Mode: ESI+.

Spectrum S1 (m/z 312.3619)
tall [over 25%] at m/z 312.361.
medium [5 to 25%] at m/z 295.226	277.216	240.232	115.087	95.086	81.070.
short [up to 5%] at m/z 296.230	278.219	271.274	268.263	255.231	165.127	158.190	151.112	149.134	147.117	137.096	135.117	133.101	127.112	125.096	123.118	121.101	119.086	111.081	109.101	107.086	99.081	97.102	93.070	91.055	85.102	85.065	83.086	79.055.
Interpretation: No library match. No formula scored well. Low-mass fragments fit 109.101 C8H13+, 95.086 C7H11+, 81.070 C6H9+. Observed at 4.9 min.

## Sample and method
Listed for the study as a whole: Homo sapiens, environmental samples
Instrument: Orbitrap (Q-Exactive)
Study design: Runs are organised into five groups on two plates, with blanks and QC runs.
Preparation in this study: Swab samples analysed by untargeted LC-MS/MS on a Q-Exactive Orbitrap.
Sample metadata: material: swab
